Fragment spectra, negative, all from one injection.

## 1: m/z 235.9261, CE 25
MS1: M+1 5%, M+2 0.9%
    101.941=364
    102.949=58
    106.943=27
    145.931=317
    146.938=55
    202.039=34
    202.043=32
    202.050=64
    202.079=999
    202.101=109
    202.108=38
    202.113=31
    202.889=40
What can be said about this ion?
Likely inorganic or metal-containing ion. RT 4.8 min.

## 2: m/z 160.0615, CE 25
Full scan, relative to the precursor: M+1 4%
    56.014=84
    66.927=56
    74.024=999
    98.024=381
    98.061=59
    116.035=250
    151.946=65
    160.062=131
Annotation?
[M-H]- of C6H11NO4, probably N-acetyl-threonine, CC(=O)NC(C(=O)O)C(C)O. Class: Carboxylic acids and derivatives. RT 4.7 min.
Fragment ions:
  160.062: C6H10NO4- (precursor)
  116.035: C4H6NO3- loss of C2H4O
  98.061: C5H8NO- loss of CH2O3
  98.024: C4H4NO2- loss of C2H6O2
  74.024: C2H4NO2- glycinate
  56.014: C2H2NO-
Structure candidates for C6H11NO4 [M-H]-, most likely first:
  N-acetyl-threonine, CC(=O)NC(C(=O)O)C(C)O (0.73)
  not listed (0.27)

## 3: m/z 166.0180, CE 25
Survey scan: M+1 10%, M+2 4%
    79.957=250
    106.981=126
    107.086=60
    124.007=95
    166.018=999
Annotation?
[M-H]- of C4H9NO4S, probably N-Acetyltaurine, CC(=O)NCCS(=O)(=O)O. Class: Organic sulfonic acids and derivatives. RT 4.7 min.
Fragment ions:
  166.018: C4H8NO4S- (precursor)
  124.007: C2H6NO3S- taurine
  106.981: C2H3O3S- loss of C2H5NO
Structure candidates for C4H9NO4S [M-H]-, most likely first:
  N-Acetyltaurine, CC(=O)NCCS(=O)(=O)O (0.77)
  not listed (0.23)

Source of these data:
Species: Homo sapiens
MS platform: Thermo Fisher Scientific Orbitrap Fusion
Preparation in this study: Milk and stool extracted with ice-cold methanol (stool in methanol:water 1:1, bead-beaten), diluted 1:10; reversed-phase Luna C18 LC, Orbitrap Fusion, positive and negative mode, 120,000 resolution.
This injection: extract: methanol; clinical group: maternal vitamin D deficient (25-D <20 ng/mL); material: infant stool; sample source: Infant Stool MS Ionization; chromatography: Reversed phase; Phenomenex Luna C18 (100 mm x 1 mm, 3-micron, 100 angstrom Pore)
Dataset: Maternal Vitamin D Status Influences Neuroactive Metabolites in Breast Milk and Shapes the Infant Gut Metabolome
